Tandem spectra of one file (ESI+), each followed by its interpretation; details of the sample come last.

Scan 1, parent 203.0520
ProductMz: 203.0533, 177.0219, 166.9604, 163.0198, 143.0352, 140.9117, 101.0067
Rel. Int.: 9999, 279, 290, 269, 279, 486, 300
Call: Ion formula probably C6H12NaO6+. A better scan would help confirm this. Elutes at 0.3 min.

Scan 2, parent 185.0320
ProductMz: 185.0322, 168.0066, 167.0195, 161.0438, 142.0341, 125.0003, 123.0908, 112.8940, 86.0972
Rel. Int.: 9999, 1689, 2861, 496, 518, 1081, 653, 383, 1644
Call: Ion formula probably C5H10KN2O3+. This ion alone may not settle the call. Elutes at 0.3 min.

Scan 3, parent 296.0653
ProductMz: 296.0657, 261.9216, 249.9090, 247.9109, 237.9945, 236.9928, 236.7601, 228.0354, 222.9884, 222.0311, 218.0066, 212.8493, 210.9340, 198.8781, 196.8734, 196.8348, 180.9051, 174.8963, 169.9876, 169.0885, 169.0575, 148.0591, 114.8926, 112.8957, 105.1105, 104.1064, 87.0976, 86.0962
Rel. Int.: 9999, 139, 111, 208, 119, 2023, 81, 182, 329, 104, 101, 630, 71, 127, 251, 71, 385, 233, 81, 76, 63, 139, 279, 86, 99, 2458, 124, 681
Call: [M+K]+ of C8H20NO6P, probably Glycero-3-phosphocholine, C[N+](C)(C)CCOP(=O)([O-])OCC(O)CO. A better scan would help confirm this. (p = 0.86). Elutes at 0.3 min.
Peak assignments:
- m/z 296.0657 C8H20KNO6P+ (precursor)
- m/z 236.9928 C5H11KO6P+ (C3H9N lost)
- m/z 104.1064 C5H14NO+ choline
- m/z 86.0962 C5H12N+
Chance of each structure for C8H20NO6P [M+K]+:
- 86% Glycero-3-phosphocholine, C[N+](C)(C)CCOP(=O)([O-])OCC(O)CO
- 14% none of these

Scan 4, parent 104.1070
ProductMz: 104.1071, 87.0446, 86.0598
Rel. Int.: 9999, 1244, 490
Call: Ion formula probably C5H14NO+. A better scan would help confirm this. Elutes at 0.3 min.

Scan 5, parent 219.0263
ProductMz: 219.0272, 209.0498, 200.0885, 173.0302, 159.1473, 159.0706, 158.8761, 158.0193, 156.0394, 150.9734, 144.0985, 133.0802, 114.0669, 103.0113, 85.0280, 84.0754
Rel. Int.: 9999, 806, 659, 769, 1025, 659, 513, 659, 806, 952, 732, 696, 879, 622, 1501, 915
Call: Reads as inorganic or metal-containing ion. A better scan would help confirm this. (p = 0.66). Elutes at 0.3 min.

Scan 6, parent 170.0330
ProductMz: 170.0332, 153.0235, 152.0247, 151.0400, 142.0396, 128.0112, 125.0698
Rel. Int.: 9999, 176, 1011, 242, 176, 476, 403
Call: Ion formula probably C4H9KN3O2+. This ion alone may not settle the call. Elutes at 0.3 min.

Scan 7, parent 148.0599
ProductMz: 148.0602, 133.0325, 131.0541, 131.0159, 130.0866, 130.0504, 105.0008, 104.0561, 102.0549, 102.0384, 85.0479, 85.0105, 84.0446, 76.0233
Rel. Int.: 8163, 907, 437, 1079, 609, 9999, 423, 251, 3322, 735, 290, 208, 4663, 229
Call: Ion formula probably C5H10NO4+. A better scan would help confirm this. (p = 0.50). Elutes at 0.4 min.
Peak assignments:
- m/z 148.0602 C5H10NO4+ (precursor)
- m/z 130.0504 C5H8NO3+ (H2O lost)
- m/z 102.0549 C4H8NO2+ (CH2O2 lost)
- m/z 84.0446 C4H6NO+ (CH2O2 + H2O lost)
Chance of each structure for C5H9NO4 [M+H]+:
- 43% glutamic acid, NC(CCC(=O)O)C(=O)O
- 57% none of these

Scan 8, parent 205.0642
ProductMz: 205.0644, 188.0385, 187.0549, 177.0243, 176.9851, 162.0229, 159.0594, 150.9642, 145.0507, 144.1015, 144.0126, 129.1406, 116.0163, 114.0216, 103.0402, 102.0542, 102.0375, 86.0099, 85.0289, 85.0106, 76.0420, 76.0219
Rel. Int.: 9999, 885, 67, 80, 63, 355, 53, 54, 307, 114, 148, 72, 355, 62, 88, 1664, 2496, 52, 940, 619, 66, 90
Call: Ion C7H13N2O3S+, likely [M+H]+ of C7H12N2O3S; structure open. (p = 0.86). Elutes at 0.4 min.
Peak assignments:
- m/z 205.0644 C7H13N2O3S+ (precursor)
- m/z 188.0385 C7H10NO3S+ (NH3 lost)
- m/z 162.0229 C5H8NO3S+ (C2H5N lost)
- m/z 116.0163 C4H6NOS+ (C3H7NO2 lost)
- m/z 102.0542 C4H8NO2+
- m/z 102.0375 C4H8NS+
- m/z 85.0289 C4H5O2+
- m/z 85.0106 C4H5S+
Chance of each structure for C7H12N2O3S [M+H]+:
- 32% 2-[(2-methyl-1,3-thiazolidine-4-carbonyl)amino]acetic acid, CC1NC(C(=O)NCC(=O)O)CS1
- 68% none of these

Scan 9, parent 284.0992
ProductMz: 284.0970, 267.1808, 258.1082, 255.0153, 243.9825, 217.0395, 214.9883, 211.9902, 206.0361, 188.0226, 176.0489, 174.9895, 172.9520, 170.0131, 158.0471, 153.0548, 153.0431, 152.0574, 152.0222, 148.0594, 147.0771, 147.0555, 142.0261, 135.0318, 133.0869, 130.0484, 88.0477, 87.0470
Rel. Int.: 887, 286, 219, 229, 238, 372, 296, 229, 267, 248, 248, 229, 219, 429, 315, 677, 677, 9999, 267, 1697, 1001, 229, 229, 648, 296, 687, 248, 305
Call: Ion C10H14N5O5+, likely [M+H]+ of C10H13N5O5; structure open. (p = 0.80). Elutes at 0.4 min.
Peak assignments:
- m/z 284.0970 C10H14N5O5+ (precursor)
- m/z 152.0574 C5H6N5O+
- m/z 147.0771 C5H11N2O3+

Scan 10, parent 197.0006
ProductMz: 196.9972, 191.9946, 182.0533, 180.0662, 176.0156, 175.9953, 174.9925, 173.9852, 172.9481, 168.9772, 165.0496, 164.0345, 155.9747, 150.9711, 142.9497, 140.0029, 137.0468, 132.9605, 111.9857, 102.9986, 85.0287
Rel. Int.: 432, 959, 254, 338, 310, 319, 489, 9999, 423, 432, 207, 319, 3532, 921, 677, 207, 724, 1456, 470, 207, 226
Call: Reads as inorganic or metal-containing ion. (p = 0.80). Elutes at 0.5 min.

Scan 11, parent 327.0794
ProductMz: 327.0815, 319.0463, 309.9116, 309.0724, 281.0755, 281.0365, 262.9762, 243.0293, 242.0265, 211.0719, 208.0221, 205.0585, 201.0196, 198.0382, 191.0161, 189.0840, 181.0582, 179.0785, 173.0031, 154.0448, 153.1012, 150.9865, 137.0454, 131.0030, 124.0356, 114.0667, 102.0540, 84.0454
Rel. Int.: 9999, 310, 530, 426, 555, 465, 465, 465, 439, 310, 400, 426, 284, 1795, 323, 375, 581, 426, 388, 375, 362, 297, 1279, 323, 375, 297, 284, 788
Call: Ion formula probably C11H16N2NaO8+. A better scan would help confirm this. (p = 0.64). Elutes at 0.7 min.
Peak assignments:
- m/z 327.0815 C11H16N2NaO8+ (precursor)
- m/z 281.0755 C10H14N2NaO6+ (CH2O2 lost)
- m/z 242.0265 C7H9NNaO7+ (C4H7NO lost)
- m/z 211.0719 C9H11N2O4+
- m/z 208.0221 C7H7NNaO5+
- m/z 205.0585 C8H10N2NaO3+
- m/z 198.0382 C6H9NNaO5+
- m/z 191.0161 C4H8NaO7+
- m/z 181.0582 C6H10N2NaO3+
- m/z 179.0785 C7H12N2NaO2+
- m/z 150.9865 C3H3O7+
- m/z 137.0454 C4H9O5+
- m/z 84.0454 C4H6NO+

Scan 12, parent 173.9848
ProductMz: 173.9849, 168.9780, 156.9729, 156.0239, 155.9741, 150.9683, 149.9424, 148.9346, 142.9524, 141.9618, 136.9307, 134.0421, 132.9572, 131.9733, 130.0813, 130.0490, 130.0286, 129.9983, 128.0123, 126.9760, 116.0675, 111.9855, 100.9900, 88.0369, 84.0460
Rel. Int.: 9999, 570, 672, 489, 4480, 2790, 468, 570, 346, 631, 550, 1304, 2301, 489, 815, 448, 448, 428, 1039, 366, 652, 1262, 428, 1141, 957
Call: Reads as inorganic or metal-containing ion. (p = 0.80). Elutes at 0.7 min.

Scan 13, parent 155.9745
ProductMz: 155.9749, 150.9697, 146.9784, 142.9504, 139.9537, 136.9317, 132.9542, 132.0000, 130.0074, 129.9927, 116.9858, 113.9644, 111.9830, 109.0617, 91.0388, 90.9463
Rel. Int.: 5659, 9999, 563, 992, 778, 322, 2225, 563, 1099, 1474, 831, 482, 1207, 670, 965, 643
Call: Reads as inorganic or metal-containing ion. (p = 0.80). Elutes at 0.8 min.

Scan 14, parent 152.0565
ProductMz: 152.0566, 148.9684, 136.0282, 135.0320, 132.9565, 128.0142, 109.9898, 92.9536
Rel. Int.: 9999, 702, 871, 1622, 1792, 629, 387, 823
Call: Ion formula probably C5H6N5O+. A better scan would help confirm this. Elutes at 0.8 min.

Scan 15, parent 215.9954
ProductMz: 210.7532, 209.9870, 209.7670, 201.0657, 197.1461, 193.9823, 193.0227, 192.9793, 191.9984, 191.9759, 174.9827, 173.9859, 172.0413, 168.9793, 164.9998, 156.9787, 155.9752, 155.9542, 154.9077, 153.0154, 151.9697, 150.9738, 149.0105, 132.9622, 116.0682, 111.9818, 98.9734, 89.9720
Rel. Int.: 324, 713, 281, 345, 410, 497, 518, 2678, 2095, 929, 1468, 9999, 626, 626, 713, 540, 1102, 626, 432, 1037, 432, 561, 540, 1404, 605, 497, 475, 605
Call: Reads as inorganic or metal-containing ion. (p = 0.80). Elutes at 1.0 min.

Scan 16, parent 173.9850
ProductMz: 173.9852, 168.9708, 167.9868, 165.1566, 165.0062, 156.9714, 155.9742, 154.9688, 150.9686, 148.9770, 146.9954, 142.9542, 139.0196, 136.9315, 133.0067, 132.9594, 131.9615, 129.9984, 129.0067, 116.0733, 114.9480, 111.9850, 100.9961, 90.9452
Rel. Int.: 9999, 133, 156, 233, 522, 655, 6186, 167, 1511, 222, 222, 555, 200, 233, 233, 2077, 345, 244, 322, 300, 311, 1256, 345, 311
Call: Reads as inorganic or metal-containing ion. (p = 0.80). Elutes at 1.3 min.

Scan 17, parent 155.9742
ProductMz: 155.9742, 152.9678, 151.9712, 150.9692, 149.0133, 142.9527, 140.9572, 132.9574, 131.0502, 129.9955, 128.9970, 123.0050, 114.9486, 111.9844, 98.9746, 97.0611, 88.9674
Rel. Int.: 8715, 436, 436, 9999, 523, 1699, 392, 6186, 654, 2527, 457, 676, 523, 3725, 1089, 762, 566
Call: Reads as inorganic or metal-containing ion. (p = 0.80). Elutes at 1.3 min.

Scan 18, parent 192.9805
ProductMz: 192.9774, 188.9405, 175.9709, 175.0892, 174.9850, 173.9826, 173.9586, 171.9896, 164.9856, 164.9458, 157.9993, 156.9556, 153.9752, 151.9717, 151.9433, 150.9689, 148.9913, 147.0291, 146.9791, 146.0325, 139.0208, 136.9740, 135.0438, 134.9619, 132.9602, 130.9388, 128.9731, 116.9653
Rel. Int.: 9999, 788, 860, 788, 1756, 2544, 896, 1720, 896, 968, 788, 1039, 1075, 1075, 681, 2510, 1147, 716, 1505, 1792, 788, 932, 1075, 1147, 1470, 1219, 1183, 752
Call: Reads as inorganic or metal-containing ion. (p = 0.65). Elutes at 1.4 min.

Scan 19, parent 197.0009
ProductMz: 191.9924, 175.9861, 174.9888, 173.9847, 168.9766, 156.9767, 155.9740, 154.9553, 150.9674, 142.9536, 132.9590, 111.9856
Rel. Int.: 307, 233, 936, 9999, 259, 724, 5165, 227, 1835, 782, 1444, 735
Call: Reads as inorganic or metal-containing ion. (p = 0.80). Elutes at 1.5 min.

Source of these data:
Source: Mus musculus
Acquired on: maXis
Study: CalTech murine model autism study
Tags: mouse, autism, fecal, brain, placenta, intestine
